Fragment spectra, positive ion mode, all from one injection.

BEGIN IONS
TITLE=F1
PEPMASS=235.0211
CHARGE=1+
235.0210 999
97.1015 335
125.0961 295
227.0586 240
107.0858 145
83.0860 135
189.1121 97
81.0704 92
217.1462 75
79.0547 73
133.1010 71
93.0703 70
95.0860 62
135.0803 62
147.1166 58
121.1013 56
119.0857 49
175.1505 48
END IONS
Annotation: Small ions: 79.0547 C6H7+. Formula: undetermined. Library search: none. Retention 4.0 min.

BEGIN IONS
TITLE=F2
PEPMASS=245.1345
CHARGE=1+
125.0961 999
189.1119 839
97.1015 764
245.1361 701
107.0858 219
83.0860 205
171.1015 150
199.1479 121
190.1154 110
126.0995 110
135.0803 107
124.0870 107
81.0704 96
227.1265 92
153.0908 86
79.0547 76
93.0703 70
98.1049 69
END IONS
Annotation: Small ions: 107.0858 C8H11+, 93.0703 C7H9+, 83.0860 C6H11+, 81.0704 C6H9+, 79.0547 C6H7+. Ranked ion formulas (unconfirmed): C10H22NaO5+ 0.12. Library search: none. Retention 4.0 min.

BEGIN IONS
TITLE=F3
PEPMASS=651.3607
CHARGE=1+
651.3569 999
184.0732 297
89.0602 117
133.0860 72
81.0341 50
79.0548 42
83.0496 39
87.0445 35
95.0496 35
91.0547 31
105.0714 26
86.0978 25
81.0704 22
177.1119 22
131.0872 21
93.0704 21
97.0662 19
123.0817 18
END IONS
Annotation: Small ions: 95.0496 C6H7O+, 93.0704 C7H9+, 91.0547 C7H7+, 89.0602 C4H9O2+, 87.0445 C4H7O2+, 83.0496 C5H7O+, 81.0704 C6H9+, 81.0341 C5H5O+, 79.0548 C6H7+. Formula: undetermined. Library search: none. Retention 3.5 min.

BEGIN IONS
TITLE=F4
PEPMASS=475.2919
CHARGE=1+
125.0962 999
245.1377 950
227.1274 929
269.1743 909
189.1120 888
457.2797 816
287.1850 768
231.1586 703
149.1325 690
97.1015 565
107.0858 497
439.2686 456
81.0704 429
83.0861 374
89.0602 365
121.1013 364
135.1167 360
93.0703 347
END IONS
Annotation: Small ions: 149.1325 C11H17+, 135.1167 C10H15+, 121.1013 C9H13+, 107.0858 C8H11+, 97.1015 C7H13+, 93.0703 C7H9+, 89.0602 C4H9O2+, 83.0861 C6H11+, 81.0704 C6H9+. Ranked ion formulas (unconfirmed): C25H39N4O5+ 0.26. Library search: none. Retention 4.7 min.

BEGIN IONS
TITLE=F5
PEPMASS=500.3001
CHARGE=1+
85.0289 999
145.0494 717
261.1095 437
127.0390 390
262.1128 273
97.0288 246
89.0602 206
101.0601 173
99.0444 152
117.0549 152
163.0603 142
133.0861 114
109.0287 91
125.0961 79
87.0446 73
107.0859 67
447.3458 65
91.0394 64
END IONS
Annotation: Small ions: 127.0390 C6H7O3+, 117.0549 C5H9O3+, 109.0287 C6H5O2+, 107.0859 C8H11+, 101.0601 C5H9O2+, 99.0444 C5H7O2+, 97.0288 C5H5O2+, 91.0394 C3H7O3+, 89.0602 C4H9O2+, 87.0446 C4H7O2+, 85.0289 C4H5O2+. Ranked ion formulas (unconfirmed): C22H47NO9P+ 0.14. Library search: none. Retention 3.8 min.

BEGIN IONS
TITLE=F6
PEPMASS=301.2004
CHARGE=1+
240.2317 999
111.0442 786 C6H7O2+ (loss of C10H22O3)
129.0546 764 C6H9O3+ (loss of C10H20O2)
101.0600 583 C5H9O2+
95.0859 498 C7H11+
81.0704 414 C6H9+
147.0650 362 C6H11O4+ (loss of C10H18O)
241.2352 214
137.1324 156 C10H17+ (loss of C6H12O5)
83.0496 117 C5H7O+
283.1906 77 C16H27O4+ (loss of H2O)
109.1014 62 C8H13+ (loss of C8H16O5)
113.0598 61 C6H9O2+ (loss of C10H20O3)
155.1427 60 C10H19O+ (loss of C6H10O4)
265.1794 58 C16H25O3+ (loss of 2 H2O)
112.0476 55
130.0579 53
158.1174 52
END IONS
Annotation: The ion is C16H29O5+. Estimated probability 0.98. Retention 4.7 min.

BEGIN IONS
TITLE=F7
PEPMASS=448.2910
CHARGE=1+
413.2534 999 C22H37O7+ (loss of H2O + NH3)
241.1431 550 C13H21O4+
227.1275 546 C12H19O4+
245.1382 537 C12H21O5+
133.0647 420 C9H9O+
229.1432 398 C12H21O4+
259.1536 387 C13H23O5+ (loss of C9H19NO3)
125.0962 378
81.0704 360 C6H9+
189.1119 359 C9H17O4+
243.1587 354 C13H23O4+
109.1015 322 C8H13+
203.1275 293 C10H19O4+
414.2571 279
95.0860 278 C7H11+
97.1016 226 C7H13+
139.1117 214 C9H15O+
121.1013 202 C9H13+
END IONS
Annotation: Tentative composition C22H42NO8+. Another ion of the same compound would help confirm this. Estimated probability 0.59. Retention 4.6 min.

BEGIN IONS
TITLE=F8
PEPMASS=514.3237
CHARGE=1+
85.0289 999 C4H5O2+
145.0494 652 C6H9O4+
127.0390 390 C6H7O3+
97.0287 229 C5H5O2+
89.0602 182 C4H9O2+
99.0444 159 C5H7O2+
125.0977 116
163.0600 111 C6H11O5+
107.0859 95 C8H11+
109.0287 83 C6H5O2+
133.0857 79
447.3456 75
109.0651 73 C7H9O+
123.0806 71 C8H11O+
101.0602 67 C5H9O2+
91.0403 65
93.0703 65 C7H9+
95.0859 64 C7H11+
END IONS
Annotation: Tentative composition C23H48NO11+. Estimated probability 0.50. Retention 4.1 min.

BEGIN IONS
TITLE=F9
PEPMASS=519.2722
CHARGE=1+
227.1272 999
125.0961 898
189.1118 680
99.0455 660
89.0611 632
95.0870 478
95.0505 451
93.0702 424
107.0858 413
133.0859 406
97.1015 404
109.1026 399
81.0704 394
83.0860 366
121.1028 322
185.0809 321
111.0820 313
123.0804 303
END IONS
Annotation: Small ions: 107.0858 C8H11+, 97.1015 C7H13+, 93.0702 C7H9+, 83.0860 C6H11+, 81.0704 C6H9+. Formula: undetermined. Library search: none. Retention 4.2 min.

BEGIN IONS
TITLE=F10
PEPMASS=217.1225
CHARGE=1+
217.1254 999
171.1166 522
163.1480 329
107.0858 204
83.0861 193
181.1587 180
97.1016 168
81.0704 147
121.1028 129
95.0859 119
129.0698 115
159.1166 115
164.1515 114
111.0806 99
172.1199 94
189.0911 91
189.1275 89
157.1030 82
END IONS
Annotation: Mass differences fit CO to 189.1275, C2H4 to 189.0911, CH2O2 to 171.1166, C2H4O2 to 157.1030. Small ions: 171.1166 C13H15+, 159.1166 C12H15+, 129.0698 C10H9+, 111.0806 C7H11O+, 107.0858 C8H11+, 97.1016 C7H13+, 95.0859 C7H11+, 83.0861 C6H11+, 81.0704 C6H9+. Formula: undetermined. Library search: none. Retention 3.5 min.

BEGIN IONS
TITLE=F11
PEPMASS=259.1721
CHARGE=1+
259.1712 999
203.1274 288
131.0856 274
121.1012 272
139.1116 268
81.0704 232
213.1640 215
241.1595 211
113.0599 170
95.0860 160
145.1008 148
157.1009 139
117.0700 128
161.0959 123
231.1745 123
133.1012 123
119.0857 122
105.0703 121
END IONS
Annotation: Small ions: 113.0599 C6H9O2+, 95.0860 C7H11+, 81.0704 C6H9+. Formula: undetermined. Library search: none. Retention 4.2 min.

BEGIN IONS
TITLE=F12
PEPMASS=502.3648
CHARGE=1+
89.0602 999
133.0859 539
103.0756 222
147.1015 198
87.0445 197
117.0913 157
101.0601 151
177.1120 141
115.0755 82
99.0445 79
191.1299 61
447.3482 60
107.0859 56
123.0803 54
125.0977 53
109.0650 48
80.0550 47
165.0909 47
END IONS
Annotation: Small ions: 117.0913 C6H13O2+, 115.0755 C6H11O2+, 107.0859 C8H11+, 103.0756 C5H11O2+, 101.0601 C5H9O2+, 99.0445 C5H7O2+, 89.0602 C4H9O2+, 87.0445 C4H7O2+. Formula: undetermined. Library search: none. Retention 3.2 min.

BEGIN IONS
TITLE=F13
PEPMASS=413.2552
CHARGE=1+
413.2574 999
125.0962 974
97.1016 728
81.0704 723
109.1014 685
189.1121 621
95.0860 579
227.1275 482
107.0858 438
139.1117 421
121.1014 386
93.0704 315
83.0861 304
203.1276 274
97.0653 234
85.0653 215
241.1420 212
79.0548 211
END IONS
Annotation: Small ions: 121.1014 C9H13+, 109.1014 C8H13+, 107.0858 C8H11+, 97.1016 C7H13+, 97.0653 C6H9O+, 95.0860 C7H11+, 93.0704 C7H9+, 85.0653 C5H9O+, 83.0861 C6H11+, 81.0704 C6H9+, 79.0548 C6H7+. Formula: undetermined. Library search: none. Retention 4.6 min.

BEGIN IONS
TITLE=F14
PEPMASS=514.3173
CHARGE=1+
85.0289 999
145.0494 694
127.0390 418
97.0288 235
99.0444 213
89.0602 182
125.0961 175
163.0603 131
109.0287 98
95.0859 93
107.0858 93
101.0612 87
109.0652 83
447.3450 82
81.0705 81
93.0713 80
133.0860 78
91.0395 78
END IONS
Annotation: Small ions: 109.0652 C7H9O+, 109.0287 C6H5O2+, 107.0858 C8H11+, 99.0444 C5H7O2+, 97.0288 C5H5O2+, 95.0859 C7H11+, 91.0395 C3H7O3+, 89.0602 C4H9O2+, 85.0289 C4H5O2+, 81.0705 C6H9+. Ranked ion formulas (unconfirmed): C30H44NO6+ 0.27; C27H48NO6S+ 0.16. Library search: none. Retention 4.3 min.

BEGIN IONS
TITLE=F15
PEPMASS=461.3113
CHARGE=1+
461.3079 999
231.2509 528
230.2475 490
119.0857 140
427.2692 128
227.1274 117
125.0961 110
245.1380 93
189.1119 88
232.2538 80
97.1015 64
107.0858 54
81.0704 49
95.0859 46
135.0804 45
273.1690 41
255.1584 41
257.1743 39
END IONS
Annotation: Small ions: 119.0857 C9H11+, 107.0858 C8H11+, 97.1015 C7H13+, 95.0859 C7H11+, 81.0704 C6H9+. Formula: undetermined. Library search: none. Retention 4.9 min.

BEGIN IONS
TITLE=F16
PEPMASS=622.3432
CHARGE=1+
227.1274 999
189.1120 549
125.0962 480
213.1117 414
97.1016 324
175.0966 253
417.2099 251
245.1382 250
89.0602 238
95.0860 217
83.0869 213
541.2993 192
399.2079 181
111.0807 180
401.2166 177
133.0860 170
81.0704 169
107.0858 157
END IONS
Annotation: Small ions: 111.0807 C7H11O+, 107.0858 C8H11+, 97.1016 C7H13+, 95.0860 C7H11+, 89.0602 C4H9O2+, 81.0704 C6H9+. Formula: undetermined. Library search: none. Retention 4.4 min.

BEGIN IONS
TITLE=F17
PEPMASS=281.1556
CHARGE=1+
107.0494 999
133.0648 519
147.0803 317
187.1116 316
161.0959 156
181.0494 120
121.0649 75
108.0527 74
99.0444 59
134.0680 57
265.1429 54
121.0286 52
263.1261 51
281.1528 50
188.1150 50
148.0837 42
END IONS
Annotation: Small ions: 121.0649 C8H9O+, 107.0494 C7H7O+, 99.0444 C5H7O2+. Ranked ion formulas (unconfirmed): C16H25O2S+ 0.27. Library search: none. Retention 3.2 min.

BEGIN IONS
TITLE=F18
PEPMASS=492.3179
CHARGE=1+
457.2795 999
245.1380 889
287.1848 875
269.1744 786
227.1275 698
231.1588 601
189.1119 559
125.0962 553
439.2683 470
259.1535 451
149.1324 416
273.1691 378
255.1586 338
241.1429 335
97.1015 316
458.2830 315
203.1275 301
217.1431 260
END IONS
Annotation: Small ions: 149.1324 C11H17+, 97.1015 C7H13+. Ranked ion formulas (unconfirmed): C24H46NO9+ 0.15. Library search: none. Retention 4.7 min.

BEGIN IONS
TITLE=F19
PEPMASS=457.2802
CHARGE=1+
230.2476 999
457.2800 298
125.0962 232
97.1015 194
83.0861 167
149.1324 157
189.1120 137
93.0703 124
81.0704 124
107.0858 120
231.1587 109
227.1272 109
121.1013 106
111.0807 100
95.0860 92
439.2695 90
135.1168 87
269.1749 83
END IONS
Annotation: Small ions: 149.1324 C11H17+, 135.1168 C10H15+, 121.1013 C9H13+, 111.0807 C7H11O+, 107.0858 C8H11+, 97.1015 C7H13+, 95.0860 C7H11+, 93.0703 C7H9+, 83.0861 C6H11+, 81.0704 C6H9+. Ranked ion formulas (unconfirmed): C25H37N4O4+ 0.49. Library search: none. Retention 4.8 min.

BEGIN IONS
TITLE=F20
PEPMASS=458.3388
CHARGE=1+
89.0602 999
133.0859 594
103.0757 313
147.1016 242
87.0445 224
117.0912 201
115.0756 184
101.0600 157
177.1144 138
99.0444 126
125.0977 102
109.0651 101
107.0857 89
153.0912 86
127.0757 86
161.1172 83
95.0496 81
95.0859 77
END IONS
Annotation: Small ions: 127.0757 C7H11O2+, 117.0912 C6H13O2+, 115.0756 C6H11O2+, 109.0651 C7H9O+, 107.0857 C8H11+, 103.0757 C5H11O2+, 101.0600 C5H9O2+, 99.0444 C5H7O2+, 95.0859 C7H11+, 95.0496 C6H7O+, 89.0602 C4H9O2+, 87.0445 C4H7O2+. Formula: undetermined. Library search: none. Retention 3.1 min.

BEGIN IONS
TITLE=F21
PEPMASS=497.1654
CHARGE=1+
151.0388 999 C8H7O3+
185.0806 161 C9H13O4+
169.0493 150 C8H9O4+
152.0421 91
295.0807 84 C14H15O7+
153.0544 56 C8H9O3+
125.0597 47 C7H9O2+
END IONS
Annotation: [M+H]+ of C23H28O12; a weak lead is COc1cc(C(=O)OCC2OC(Oc3cc(OC)c(OC)c(OC)c3)C(O)C(O)C2O)ccc1O or something close to it. Estimated probability 0.53. Retention 3.0 min.
Possible structures for C23H28O12 [M+H]+ (probability): COc1cc(C(=O)OCC2OC(Oc3cc(OC)c(OC)c(OC)c3)C(O)C(O)C2O)ccc1O (53%) | other (47%)

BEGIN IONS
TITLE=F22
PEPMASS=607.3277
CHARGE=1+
607.3295 999 C27H52NaO13+ precursor
89.0602 144 C4H9O2+
133.0859 92
87.0445 37 C4H7O2+
177.1124 26 C8H17O4+
99.0445 19 C5H7O2+
95.0497 18 C6H7O+
93.0705 16 C7H9+
123.0810 16 C8H11O+
125.0977 15
101.0613 15
184.0757 15
83.0504 14
109.0663 14
107.0870 13
153.0926 13
121.0661 12
131.0871 12
END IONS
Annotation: Ion C27H52NaO13+, likely [M+Na]+ of C27H52O13; structure open. Another ion of the same compound would help confirm this. Estimated probability 0.89. Retention 3.5 min.

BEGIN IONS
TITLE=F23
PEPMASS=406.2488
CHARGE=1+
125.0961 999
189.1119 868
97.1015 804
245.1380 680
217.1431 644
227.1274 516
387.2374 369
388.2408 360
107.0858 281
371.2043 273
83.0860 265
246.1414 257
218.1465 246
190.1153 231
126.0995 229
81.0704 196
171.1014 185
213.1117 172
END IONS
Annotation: Small ions: 107.0858 C8H11+, 97.1015 C7H13+, 83.0860 C6H11+, 81.0704 C6H9+. Formula: undetermined. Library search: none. Retention 3.8 min.

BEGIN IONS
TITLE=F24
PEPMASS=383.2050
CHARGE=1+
117.0912 999 C6H13O2+
215.1274 471 C11H19O4+ (loss of C7H13NaO3)
175.1328 363 C9H19O3+
383.2100 350
251.1251 346 C12H20NaO4+ (loss of C6H12O3)
367.2684 291
123.0434 237 C7H7O2+
184.0730 221 C9H12O4+•
99.0444 190 C5H7O2+
104.1073 179
89.0602 141 C4H9O2+
216.1309 139
125.0961 105
123.0805 96 C8H11O+
95.0860 94 C7H11+
95.0494 94 C6H7O+
109.0651 94 C7H9O+
107.0858 90 C8H11+
END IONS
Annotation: Tentative composition C18H32NaO7+. This spectrum alone may not be enough to confirm it. Estimated probability 0.54. Retention 3.2 min.
Possible structures for C18H32O7 [M+Na]+ (probability): Tributyl citrate, CCCCOC(=O)CC(O)(CC(=O)OCCCC)C(=O)OCCCC (36%) | other (64%)

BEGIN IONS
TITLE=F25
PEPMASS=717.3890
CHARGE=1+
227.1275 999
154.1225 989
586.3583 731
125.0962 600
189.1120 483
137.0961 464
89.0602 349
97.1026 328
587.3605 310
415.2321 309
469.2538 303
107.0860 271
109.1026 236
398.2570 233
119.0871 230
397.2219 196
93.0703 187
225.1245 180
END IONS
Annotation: Small ions: 107.0860 C8H11+, 93.0703 C7H9+, 89.0602 C4H9O2+. Formula: undetermined. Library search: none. Retention 4.4 min.

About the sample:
Source given for the study: environmental samples
Acquired on: Q Exactive
Preparation in this study: Surfaces swabbed with prewashed 50% ethanol swabs; extracts analyzed by LC-MS/MS on a Q Exactive in data-dependent mode.
Setting: roommates apartment
Extract: 50% ethanol swab
Material: surface swab
Project: MS Human Habitat Group 4
